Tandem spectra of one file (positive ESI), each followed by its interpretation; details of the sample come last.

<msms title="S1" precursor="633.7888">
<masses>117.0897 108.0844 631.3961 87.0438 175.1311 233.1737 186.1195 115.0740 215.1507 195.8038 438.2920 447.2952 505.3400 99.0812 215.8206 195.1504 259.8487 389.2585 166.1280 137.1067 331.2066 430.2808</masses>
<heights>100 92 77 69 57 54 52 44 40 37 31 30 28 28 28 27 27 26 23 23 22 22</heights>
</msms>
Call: Low-mass fragments fit 137.1067 C8H13N2+, 87.0438 C4H7O2+. Retention 9.7 min.

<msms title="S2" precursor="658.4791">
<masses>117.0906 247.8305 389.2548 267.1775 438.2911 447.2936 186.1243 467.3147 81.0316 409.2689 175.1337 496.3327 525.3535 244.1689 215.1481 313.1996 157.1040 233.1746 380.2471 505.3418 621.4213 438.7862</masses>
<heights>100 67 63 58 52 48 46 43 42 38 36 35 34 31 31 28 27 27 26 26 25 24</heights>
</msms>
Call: Low-mass fragments fit 117.0906 C6H13O2+. Retention 10.0 min.

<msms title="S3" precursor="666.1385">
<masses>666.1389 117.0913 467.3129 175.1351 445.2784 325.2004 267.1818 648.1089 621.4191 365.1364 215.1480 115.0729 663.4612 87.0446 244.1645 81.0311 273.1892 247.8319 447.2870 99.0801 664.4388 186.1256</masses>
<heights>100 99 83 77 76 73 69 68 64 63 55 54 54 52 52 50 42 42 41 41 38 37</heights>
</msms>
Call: Likely inorganic or metal-containing ion. A better scan would help confirm this. (p = 0.78). Retention 9.9 min.

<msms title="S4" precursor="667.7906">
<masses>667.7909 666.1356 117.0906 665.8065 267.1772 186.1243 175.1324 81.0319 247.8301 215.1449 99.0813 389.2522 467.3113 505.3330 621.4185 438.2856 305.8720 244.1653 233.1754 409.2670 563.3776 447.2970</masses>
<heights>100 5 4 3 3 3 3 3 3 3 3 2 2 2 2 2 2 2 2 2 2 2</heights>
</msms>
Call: Likely inorganic or metal-containing ion. A better scan would help confirm this. (p = 0.78). Retention 10.0 min.

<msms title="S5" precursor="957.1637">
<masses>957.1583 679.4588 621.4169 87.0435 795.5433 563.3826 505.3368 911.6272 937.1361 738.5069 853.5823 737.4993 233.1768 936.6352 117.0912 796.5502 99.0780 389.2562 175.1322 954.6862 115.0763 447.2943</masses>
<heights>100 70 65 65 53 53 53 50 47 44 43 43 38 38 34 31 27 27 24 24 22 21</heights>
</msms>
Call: Low-mass fragments fit 117.0912 C6H13O2+, 87.0435 C4H7O2+. Retention 9.9 min.

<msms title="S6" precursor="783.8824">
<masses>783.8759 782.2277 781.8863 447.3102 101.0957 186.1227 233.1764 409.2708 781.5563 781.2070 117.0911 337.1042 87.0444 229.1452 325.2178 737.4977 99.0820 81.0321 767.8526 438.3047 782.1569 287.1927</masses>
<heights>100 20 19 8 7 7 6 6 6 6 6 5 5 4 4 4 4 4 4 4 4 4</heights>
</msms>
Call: Low-mass fragments fit 117.0911 C6H13O2+, 101.0957 C6H13O+, 87.0444 C4H7O2+. Retention 9.9 min.

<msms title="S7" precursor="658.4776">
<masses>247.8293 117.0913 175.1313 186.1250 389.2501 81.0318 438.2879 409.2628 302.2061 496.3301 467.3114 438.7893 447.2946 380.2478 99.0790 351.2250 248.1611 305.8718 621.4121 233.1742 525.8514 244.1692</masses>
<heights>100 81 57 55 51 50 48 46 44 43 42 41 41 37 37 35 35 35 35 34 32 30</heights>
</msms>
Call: Low-mass fragments fit 117.0913 C6H13O2+. Retention 10.0 min.

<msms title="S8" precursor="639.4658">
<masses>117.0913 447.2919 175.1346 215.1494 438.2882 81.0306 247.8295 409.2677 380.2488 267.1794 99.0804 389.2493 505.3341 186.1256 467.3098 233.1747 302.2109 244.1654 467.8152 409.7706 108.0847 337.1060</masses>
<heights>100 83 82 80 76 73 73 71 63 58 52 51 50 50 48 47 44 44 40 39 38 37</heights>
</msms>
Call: Low-mass fragments fit 117.0913 C6H13O2+, 99.0804 C6H11O+. Retention 9.8 min.

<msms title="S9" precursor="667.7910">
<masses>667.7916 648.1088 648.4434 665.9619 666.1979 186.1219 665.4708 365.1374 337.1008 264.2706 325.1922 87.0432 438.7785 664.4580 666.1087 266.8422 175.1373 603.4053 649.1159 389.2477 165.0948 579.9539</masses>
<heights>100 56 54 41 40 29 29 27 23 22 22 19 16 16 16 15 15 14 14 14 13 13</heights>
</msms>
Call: Likely inorganic or metal-containing ion. A better scan would help confirm this. (p = 0.75). Retention 9.8 min.

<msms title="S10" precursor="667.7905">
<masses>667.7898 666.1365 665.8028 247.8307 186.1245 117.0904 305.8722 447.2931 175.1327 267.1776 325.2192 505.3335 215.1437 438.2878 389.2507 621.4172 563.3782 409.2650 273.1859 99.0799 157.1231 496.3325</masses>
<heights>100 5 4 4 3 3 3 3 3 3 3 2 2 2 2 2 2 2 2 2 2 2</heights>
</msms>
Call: Likely inorganic or metal-containing ion. A better scan would help confirm this. (p = 0.78). Retention 10.0 min.

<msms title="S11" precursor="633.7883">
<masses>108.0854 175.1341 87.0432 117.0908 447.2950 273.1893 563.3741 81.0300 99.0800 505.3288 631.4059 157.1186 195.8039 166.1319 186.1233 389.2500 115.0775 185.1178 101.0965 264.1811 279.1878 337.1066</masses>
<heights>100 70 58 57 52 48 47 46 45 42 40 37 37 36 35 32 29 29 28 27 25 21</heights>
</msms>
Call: Low-mass fragments fit 117.0908 C6H13O2+, 101.0965 C6H13O+, 99.0800 C6H11O+, 87.0432 C4H7O2+. Retention 9.8 min.

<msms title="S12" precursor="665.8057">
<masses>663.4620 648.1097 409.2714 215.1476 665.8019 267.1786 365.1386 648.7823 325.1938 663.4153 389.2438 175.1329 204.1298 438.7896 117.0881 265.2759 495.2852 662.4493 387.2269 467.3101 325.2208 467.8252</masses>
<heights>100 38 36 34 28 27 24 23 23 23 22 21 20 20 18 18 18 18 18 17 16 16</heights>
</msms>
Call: Likely inorganic or metal-containing ion. A better scan would help confirm this. (p = 0.77). Retention 9.9 min.

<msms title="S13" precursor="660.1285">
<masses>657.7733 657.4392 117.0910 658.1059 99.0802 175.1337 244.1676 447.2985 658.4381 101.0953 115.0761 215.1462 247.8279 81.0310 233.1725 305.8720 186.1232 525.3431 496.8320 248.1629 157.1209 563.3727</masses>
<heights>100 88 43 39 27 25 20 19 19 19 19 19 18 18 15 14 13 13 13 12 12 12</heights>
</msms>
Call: Low-mass fragments fit 117.0910 C6H13O2+, 99.0802 C6H11O+. Retention 9.9 min.

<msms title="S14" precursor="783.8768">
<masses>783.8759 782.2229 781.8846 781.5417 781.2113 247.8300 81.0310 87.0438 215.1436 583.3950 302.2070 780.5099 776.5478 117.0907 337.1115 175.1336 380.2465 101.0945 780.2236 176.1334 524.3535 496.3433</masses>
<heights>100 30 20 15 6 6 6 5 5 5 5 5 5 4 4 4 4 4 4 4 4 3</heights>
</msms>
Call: Low-mass fragments fit 117.0907 C6H13O2+, 87.0438 C4H7O2+. Retention 9.8 min.

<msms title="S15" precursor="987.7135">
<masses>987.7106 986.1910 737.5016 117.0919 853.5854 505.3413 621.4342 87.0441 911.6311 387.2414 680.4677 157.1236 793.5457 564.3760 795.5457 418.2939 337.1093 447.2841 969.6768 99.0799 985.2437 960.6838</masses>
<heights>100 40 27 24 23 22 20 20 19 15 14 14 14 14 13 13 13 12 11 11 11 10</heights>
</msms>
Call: Low-mass fragments fit 87.0441 C4H7O2+. Retention 9.9 min.

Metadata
Species: Homo sapiens
Instrument: maXis
Preparation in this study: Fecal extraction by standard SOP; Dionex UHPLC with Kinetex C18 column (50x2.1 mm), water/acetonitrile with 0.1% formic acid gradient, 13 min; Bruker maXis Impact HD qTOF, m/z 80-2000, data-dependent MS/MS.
Sample metadata: material: feces
Study: Danone fermentation study
Keywords: fecal, fermentation, fermented foods
